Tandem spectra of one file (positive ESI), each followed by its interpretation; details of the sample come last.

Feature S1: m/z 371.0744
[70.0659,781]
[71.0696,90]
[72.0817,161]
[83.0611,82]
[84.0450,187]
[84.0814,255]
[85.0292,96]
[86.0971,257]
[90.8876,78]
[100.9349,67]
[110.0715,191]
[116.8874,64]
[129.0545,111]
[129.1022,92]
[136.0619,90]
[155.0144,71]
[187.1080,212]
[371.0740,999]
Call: Small ions: 136.0619 C5H6N5+, 129.1022 C6H13N2O+, 129.0545 C6H9O3+, 110.0715 C5H8N3+, 84.0814 C5H10N+, 84.0450 C4H6NO+. Often a marker: 110.0715 (histidine immonium), 84.0814 (lysine or pipecolate immonium), 84.0450 (glutamate or glutamine fragment); isomers are possible. Collision energy 27.5.

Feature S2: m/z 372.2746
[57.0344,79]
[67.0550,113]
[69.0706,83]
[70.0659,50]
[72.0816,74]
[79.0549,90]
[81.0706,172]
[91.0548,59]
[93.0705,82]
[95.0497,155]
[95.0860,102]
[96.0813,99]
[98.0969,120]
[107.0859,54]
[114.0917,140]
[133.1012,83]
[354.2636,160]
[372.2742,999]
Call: Ion C20H38NO5+, likely [M+H]+ of C20H37NO5; structure open. Estimated probability 0.84. Collision energy 27.5.
Candidates for C20H37NO5 [M+H]+, with the chance of each: CC1NC(CC(CC=O)CCCCCCCC(O)CC(=O)O)CCC1O, p=0.33 | CC1NC(C2CCC(CCCCCC(O)CC(=O)O)C(O)C2)CCC1O, p=0.21 | CC1C(O)CCC2CC(C(O)CCCCCCC(O)CC(=O)O)CCN21, p=0.08 | not listed, p=0.38
Peak formulas, by exact mass: 57.0344 = C3H5O+ | 67.0550 = C5H7+ | 69.0706 = C5H9+ | 70.0659 = C4H8N+ | 72.0816 = C4H10N+ | 79.0549 = C6H7+ | 81.0706 = C6H9+ | 91.0548 = C7H7+ | 93.0705 = C7H9+ | 95.0497 = C6H7O+ | 95.0860 = C7H11+ | 96.0813 = C6H10N+ | 98.0969 = C6H12N+ | 107.0859 = C8H11+ | 114.0917 = C6H12NO+ | 133.1012 = C10H13+ | 354.2636 = C20H36NO4+ (H2O lost) | 372.2742 = C20H38NO5+ precursor

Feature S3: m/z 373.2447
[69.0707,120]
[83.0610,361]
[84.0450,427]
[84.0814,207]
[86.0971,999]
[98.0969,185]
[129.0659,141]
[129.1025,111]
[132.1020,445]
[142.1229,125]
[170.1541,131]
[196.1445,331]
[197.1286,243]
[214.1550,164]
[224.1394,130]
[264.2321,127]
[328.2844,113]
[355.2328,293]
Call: [M+H]+ of C17H32N4O5; a weak lead is Gln-Leu-Ile, CCC(C)C(NC(=O)C(CC(C)C)NC(=O)C(N)CCC(N)=O)C(=O)O or something close to it. Estimated probability 0.52. Collision energy 27.5.
Candidates for C17H32N4O5 [M+H]+, with the chance of each: Gln-Ile-Leu, CCC(C)C(NC(=O)C(N)CCC(N)=O)C(=O)NC(CC(C)C)C(=O)O, p=0.08 | Gln-Leu-Ile, CCC(C)C(NC(=O)C(CC(C)C)NC(=O)C(N)CCC(N)=O)C(=O)O, p=0.05 | Gln-Leu-Leu, CC(C)CC(NC(=O)C(CC(C)C)NC(=O)C(N)CCC(N)=O)C(=O)O, p=0.05 | not listed, p=0.82
Peak formulas, by exact mass: 69.0707 = C5H9+ | 83.0610 = C4H7N2+ | 84.0450 = C4H6NO+ | 84.0814 = C5H10N+ | 86.0971 = C5H12N+ | 98.0969 = C6H12N+ | 129.0659 = C5H9N2O2+ | 129.1025 = C6H13N2O+ | 132.1020 = C6H14NO2+ | 142.1229 = C8H16NO+ | 170.1541 = C10H20NO+ | 196.1445 = C10H18N3O+ | 197.1286 = C10H17N2O2+ | 214.1550 = C10H20N3O2+ | 224.1394 = C11H18N3O2+ | 264.2321 = C15H28N4+•

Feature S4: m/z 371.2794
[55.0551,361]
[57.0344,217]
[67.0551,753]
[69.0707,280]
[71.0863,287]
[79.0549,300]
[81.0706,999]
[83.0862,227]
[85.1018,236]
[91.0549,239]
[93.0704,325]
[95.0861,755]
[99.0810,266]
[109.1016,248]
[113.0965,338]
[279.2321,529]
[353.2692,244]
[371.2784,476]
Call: Ion C21H39O5+, likely [M+H]+ of C21H38O5; structure open. Estimated probability 0.72. Collision energy 27.5.
Peak formulas, by exact mass: 55.0551 = C4H7+ | 57.0344 = C3H5O+ | 67.0551 = C5H7+ | 69.0707 = C5H9+ | 71.0863 = C5H11+ | 79.0549 = C6H7+ | 81.0706 = C6H9+ | 83.0862 = C6H11+ | 85.1018 = C6H13+ | 91.0549 = C7H7+ | 93.0704 = C7H9+ | 95.0861 = C7H11+ | 99.0810 = C6H11O+ | 109.1016 = C8H13+ | 113.0965 = C7H13O+ | 279.2321 = C18H31O2+ (C3H8O3 lost) | 353.2692 = C21H37O4+ (H2O lost) | 371.2784 = C21H39O5+ precursor

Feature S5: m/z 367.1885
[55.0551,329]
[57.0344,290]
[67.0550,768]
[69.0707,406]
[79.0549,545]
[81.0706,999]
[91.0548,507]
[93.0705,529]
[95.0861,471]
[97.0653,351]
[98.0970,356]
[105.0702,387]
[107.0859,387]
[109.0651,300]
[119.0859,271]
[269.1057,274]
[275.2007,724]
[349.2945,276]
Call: Small ions: 119.0859 C9H11+, 109.0651 C7H9O+, 107.0859 C8H11+, 105.0702 C8H9+, 98.0970 C6H12N+, 97.0653 C6H9O+, 95.0861 C7H11+, 93.0705 C7H9+, 91.0548 C7H7+. Often a marker: 91.0548 (benzyl or tropylium); isomers are possible. Collision energy 27.5.

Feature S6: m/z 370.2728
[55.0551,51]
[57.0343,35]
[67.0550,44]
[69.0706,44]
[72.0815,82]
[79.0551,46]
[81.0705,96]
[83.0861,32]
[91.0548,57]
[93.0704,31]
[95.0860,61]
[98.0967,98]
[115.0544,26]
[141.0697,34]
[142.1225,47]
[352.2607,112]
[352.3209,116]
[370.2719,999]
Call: Small ions: 142.1225 C8H16NO+, 141.0697 C11H9+, 115.0544 C9H7+, 98.0967 C6H12N+, 95.0860 C7H11+, 93.0704 C7H9+, 91.0548 C7H7+, 83.0861 C6H11+, 81.0705 C6H9+. Often a marker: 91.0548 (benzyl or tropylium); isomers are possible. Collision energy 27.5.

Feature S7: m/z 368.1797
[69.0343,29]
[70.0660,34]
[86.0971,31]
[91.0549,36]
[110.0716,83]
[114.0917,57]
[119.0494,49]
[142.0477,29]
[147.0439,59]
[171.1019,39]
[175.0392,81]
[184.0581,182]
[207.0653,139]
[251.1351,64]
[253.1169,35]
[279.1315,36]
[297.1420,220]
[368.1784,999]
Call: Small ions: 171.1019 C9H15O3+, 114.0917 C6H12NO+, 110.0716 C5H8N3+, 91.0549 C7H7+, 86.0971 C5H12N+. Often a marker: 110.0716 (histidine immonium), 91.0549 (benzyl or tropylium); isomers are possible. Collision energy 27.5.

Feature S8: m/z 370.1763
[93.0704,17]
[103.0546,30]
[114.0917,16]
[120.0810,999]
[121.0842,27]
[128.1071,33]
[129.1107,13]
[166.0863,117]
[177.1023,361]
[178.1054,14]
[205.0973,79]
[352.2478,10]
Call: [M+H]+ of C20H23N3O4; a weak lead is Gly-Phe-Phe, NCC(=O)NC(Cc1ccccc1)C(=O)NC(Cc1ccccc1)C(=O)O or something close to it. Likely class: Carboxylic acids and derivatives. Estimated probability 0.63. Collision energy 27.5.
Candidates for C20H23N3O4 [M+H]+, with the chance of each: Gly-Phe-Phe, NCC(=O)NC(Cc1ccccc1)C(=O)NC(Cc1ccccc1)C(=O)O, p=0.63 | Phe-Gly-Phe, NC(Cc1ccccc1)C(=O)NCC(=O)NC(Cc1ccccc1)C(=O)O, p=0.05 | not listed, p=0.32
Peak formulas, by exact mass: 120.0810 = C8H10N+ | 166.0863 = C9H12NO2+ | 177.1023 = C10H13N2O+ | 205.0973 = C11H13N2O2+

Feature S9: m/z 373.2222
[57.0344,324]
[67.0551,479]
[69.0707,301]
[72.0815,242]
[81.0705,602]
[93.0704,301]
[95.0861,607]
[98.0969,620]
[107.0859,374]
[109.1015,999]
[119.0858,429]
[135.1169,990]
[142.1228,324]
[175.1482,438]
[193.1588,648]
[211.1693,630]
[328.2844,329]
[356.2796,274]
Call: Precursor loses C6H10O5 to 211.1693, C6H12O6 to 193.1588. Small ions: 142.1228 C8H16NO+, 135.1169 C10H15+, 119.0858 C9H11+, 109.1015 C8H13+, 107.0859 C8H11+, 98.0969 C6H12N+, 95.0861 C7H11+, 93.0704 C7H9+. Collision energy 27.5.

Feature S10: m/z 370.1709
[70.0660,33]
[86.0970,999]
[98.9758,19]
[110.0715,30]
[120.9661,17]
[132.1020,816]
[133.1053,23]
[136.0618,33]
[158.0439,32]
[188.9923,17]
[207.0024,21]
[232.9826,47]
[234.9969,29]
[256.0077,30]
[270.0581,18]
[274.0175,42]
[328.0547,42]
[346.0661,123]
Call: Ion formula probably C14H28NO10+. This spectrum alone may not be enough to confirm it. Estimated probability 0.63. Collision energy 27.5.

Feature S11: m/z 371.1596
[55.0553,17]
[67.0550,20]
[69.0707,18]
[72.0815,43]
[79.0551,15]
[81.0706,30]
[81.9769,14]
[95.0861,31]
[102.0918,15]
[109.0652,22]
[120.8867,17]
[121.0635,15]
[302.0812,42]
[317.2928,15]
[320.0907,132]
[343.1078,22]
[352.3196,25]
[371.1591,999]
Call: Small ions: 109.0652 C7H9O+, 102.0918 C5H12NO+, 95.0861 C7H11+. Collision energy 27.5.

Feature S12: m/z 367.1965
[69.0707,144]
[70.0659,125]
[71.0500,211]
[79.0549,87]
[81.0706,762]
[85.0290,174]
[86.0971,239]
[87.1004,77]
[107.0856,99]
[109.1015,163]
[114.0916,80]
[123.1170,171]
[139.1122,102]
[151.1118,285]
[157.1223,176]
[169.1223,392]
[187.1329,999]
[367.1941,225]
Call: Precursor loses C6H12O6 to 187.1329. Small ions: 169.1223 C10H17O2+, 157.1223 C9H17O2+, 151.1118 C10H15O+, 139.1122 C9H15O+, 123.1170 C9H15+, 114.0916 C6H12NO+, 109.1015 C8H13+, 107.0856 C8H11+, 86.0971 C5H12N+, 85.0290 C4H5O2+. Often a marker: 86.0971 (leucine or isoleucine immonium); isomers are possible. Collision energy 27.5.

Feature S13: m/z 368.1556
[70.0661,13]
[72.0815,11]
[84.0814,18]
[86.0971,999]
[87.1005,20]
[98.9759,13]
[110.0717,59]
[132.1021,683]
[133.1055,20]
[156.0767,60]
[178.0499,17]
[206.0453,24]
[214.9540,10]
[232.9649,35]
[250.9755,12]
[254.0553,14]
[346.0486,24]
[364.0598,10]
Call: Small ions: 156.0767 C6H10N3O2+, 132.1021 C6H14NO2+, 110.0717 C5H8N3+, 86.0971 C5H12N+. Often a marker: 86.0971 (leucine or isoleucine immonium); isomers are possible. Collision energy 27.5.

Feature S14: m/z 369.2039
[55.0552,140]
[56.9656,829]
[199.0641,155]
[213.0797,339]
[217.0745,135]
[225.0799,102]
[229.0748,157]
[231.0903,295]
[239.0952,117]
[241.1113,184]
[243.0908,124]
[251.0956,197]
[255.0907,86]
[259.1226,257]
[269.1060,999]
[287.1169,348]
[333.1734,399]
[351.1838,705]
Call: Reads as metal adduct ion. Estimated probability 0.53. Collision energy 27.5.

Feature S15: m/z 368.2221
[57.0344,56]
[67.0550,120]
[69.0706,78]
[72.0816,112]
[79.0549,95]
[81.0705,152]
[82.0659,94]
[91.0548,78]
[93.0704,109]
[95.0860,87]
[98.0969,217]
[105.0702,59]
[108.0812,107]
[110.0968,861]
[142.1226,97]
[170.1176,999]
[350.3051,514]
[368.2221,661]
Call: Ion formula probably C23H30NO3+. Estimated probability 0.81. Collision energy 27.5.
Peak formulas, by exact mass: 57.0344 = C3H5O+ | 67.0550 = C5H7+ | 69.0706 = C5H9+ | 72.0816 = C4H10N+ | 79.0549 = C6H7+ | 81.0705 = C6H9+ | 82.0659 = C5H8N+ | 91.0548 = C7H7+ | 93.0704 = C7H9+ | 95.0860 = C7H11+ | 98.0969 = C6H12N+ | 105.0702 = C8H9+ | 108.0812 = C7H10N+ | 110.0968 = C7H12N+ | 142.1226 = C8H16NO+ | 170.1176 = C9H16NO2+ | 368.2221 = C23H30NO3+ precursor

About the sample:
Source given for the study: Pinellia ternata
Mass spectrometer: Q Exactive
Title: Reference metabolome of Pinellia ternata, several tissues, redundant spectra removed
